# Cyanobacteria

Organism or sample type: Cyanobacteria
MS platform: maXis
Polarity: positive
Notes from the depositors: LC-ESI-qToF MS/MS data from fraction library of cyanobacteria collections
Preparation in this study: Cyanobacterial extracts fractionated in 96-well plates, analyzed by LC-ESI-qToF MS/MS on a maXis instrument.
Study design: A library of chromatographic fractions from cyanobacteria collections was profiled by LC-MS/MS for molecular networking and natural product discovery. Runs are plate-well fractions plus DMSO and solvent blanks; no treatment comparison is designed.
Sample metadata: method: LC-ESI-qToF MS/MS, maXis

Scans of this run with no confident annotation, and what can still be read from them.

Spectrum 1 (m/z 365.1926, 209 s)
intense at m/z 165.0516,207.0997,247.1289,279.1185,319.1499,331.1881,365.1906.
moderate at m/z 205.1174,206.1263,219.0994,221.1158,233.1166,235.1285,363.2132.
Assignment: Tentative composition C18H30NaO6+. A better scan would help confirm this.
Annotated peaks: 165.0516: C7H10NaO3+ | 205.1174: C11H18NaO2+ loss of C7H12O4 | 219.0994: C11H16NaO3+ loss of C7H14O3 | 233.1166: C12H18NaO3+ loss of C6H12O3 | 235.1285: C12H20NaO3+ loss of C6H10O3 | 247.1289: C13H20NaO3+ loss of C5H10O3 | 279.1185: C13H20NaO5+ loss of C5H10O | 319.1499: C16H24NaO5+ loss of C2H6O | 365.1906: C18H30NaO6+ (precursor)

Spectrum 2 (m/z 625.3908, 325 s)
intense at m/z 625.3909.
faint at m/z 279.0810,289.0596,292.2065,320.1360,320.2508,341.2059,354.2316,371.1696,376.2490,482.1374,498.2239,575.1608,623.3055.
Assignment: Tentative composition C32H58NaO10+. This ion alone may not settle the call.

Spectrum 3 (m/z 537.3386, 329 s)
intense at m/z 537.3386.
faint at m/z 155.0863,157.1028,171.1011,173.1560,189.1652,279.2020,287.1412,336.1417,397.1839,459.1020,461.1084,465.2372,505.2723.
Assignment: Tentative composition C28H50NaO8+. A better scan would help confirm this.

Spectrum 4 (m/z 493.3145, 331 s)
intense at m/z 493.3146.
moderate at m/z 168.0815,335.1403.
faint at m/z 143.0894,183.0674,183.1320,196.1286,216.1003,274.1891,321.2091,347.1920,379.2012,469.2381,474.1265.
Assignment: The ion is C26H46NaO7+. This ion alone may not settle the call.

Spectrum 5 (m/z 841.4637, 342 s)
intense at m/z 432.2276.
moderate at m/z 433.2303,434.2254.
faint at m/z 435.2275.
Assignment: Tentative composition C46H72Cl2N2NaO6+. This ion alone may not settle the call.

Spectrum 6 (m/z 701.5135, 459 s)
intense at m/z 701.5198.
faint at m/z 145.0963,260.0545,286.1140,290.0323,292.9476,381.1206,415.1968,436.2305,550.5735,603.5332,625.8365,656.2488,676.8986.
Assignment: Tentatively the lipid PA 36:2 (C39H73O8P, [M+H]+).

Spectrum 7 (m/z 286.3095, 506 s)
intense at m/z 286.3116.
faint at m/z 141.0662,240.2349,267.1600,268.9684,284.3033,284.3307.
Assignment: Tentative composition C18H40NO+. A better scan would help confirm this.

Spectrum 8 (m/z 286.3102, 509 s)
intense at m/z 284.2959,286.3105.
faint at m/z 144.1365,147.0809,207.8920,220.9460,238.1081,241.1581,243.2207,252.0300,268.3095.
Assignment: Tentative composition C18H40NO+.

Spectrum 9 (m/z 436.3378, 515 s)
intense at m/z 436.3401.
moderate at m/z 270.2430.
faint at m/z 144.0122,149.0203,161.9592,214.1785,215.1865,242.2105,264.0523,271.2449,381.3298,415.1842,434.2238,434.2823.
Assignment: Tentative composition C24H47NNaO4+. This ion alone may not settle the call.
Annotated peaks: 214.1785: C12H24NO2+ | 242.2105: C14H28NO2+ loss of C10H19NaO2 | 270.2430: C16H32NO2+ loss of C8H15NaO2 | 381.3298: C22H46NaO3+ loss of C2HNO | 436.3401: C24H47NNaO4+ (precursor)

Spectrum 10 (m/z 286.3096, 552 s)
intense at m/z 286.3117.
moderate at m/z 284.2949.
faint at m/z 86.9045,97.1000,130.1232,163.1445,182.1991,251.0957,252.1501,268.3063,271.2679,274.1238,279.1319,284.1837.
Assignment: The ion is C18H40NO+. A better scan would help confirm this.

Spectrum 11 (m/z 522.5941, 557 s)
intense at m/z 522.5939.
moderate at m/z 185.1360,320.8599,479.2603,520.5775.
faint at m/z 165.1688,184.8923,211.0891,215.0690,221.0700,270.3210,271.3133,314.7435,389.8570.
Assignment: Tentative composition C36H76N+. A better scan would help confirm this.

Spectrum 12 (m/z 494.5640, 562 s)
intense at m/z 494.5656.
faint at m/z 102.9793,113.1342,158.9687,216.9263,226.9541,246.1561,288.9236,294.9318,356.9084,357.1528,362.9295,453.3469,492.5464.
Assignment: Tentative composition C34H72N+. A better scan would help confirm this.

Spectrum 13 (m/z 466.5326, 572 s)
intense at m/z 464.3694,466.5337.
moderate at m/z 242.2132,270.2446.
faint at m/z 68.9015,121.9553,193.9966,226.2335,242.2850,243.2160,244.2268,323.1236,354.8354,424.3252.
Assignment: Tentative composition C32H68N+. A better scan would help confirm this.

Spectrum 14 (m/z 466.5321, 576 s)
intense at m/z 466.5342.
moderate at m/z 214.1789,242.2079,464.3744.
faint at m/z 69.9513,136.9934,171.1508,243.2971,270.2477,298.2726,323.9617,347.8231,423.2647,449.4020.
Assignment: Tentative composition C32H68N+. A better scan would help confirm this.

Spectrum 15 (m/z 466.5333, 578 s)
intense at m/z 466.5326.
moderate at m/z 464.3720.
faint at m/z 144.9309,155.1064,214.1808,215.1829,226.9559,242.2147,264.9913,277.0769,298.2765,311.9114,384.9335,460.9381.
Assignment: Tentative composition C32H68N+. A better scan would help confirm this.

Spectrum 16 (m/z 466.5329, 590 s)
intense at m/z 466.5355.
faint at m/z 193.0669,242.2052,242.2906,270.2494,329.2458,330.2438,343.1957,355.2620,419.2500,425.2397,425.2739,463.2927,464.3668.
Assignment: Tentative composition C32H68N+. A better scan would help confirm this.

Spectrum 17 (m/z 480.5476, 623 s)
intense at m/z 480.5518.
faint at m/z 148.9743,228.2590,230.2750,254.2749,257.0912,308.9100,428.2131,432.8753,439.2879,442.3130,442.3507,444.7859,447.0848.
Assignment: Tentative composition C33H70N+. A better scan would help confirm this.

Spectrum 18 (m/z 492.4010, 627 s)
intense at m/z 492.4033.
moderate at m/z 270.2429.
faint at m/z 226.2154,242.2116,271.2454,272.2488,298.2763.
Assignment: Tentatively 2-[dodecanoyl(2-hydroxyethyl)amino]ethyl dodecanoate, CCCCCCCCCCCC(=O)OCCN(CCO)C(=O)CCCCCCCCCCC or a related isomer (C28H55NO4, [M+Na]+).
Ranked candidates for C28H55NO4 [M+Na]+: 2-[dodecanoyl(2-hydroxyethyl)amino]ethyl dodecanoate, CCCCCCCCCCCC(=O)OCCN(CCO)C(=O)CCCCCCCCCCC: 0.54 | not listed: 0.46
Annotated peaks: 242.2116: C14H28NO2+ | 270.2429: C16H32NO2+ | 298.2763: C18H36NO2+ loss of C10H19NaO2 | 492.4033: C28H55NNaO4+ (precursor)

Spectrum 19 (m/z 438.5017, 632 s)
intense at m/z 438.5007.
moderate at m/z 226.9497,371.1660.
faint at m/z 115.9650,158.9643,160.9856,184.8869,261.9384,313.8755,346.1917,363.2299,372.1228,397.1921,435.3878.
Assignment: Tentative composition C30H64N+. A better scan would help confirm this.

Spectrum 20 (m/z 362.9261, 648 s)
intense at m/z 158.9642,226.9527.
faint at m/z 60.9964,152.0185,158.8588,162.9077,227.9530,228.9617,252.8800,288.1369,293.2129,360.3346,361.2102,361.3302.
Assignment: Reads as inorganic or metal-containing ion.

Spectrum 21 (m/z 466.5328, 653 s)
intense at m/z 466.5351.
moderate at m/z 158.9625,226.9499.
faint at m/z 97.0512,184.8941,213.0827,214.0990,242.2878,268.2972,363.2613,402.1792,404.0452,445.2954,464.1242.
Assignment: Tentative composition C32H68N+. May be an in-source fragment.

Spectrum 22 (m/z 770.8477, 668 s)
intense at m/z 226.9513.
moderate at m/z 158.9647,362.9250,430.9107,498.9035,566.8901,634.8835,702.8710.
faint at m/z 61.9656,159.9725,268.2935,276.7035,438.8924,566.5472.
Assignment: Likely salt cluster ion: C11H7O18F6Na10+. A better scan would help confirm this.

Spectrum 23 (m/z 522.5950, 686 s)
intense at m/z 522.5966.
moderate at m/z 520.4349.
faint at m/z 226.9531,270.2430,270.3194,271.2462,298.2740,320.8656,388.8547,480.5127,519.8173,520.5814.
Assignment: Tentative composition C36H76N+. A better scan would help confirm this.

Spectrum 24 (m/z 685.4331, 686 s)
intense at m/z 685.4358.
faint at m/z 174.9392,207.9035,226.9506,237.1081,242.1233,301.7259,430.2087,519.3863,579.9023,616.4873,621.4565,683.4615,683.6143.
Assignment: Tentative composition C42H63NaO4P+. This ion alone may not settle the call.

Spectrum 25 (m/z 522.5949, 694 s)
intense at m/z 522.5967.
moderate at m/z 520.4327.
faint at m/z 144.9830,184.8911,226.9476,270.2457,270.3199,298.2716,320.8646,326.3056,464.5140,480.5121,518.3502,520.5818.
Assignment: Tentative composition C36H76N+. A better scan would help confirm this.

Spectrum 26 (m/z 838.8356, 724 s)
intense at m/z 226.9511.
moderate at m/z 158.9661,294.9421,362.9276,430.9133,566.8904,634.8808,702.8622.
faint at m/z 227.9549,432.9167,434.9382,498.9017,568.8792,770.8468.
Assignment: Likely salt cluster ion: C12H8O20F6Na11+.

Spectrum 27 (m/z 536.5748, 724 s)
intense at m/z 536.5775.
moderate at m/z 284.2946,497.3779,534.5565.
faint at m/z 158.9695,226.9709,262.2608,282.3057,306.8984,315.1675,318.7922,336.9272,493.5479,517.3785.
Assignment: Tentative composition C36H74NO+. A better scan would help confirm this.

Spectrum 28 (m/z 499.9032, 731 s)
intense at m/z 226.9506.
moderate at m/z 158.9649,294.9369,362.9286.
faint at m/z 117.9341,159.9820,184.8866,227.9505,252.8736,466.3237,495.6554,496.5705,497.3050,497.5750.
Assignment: Reads as inorganic or metal-containing ion.

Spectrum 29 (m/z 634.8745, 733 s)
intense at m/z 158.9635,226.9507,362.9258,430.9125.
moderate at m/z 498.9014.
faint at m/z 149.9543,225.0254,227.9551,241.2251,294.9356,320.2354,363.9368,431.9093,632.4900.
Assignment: Reads as inorganic or metal-containing ion.
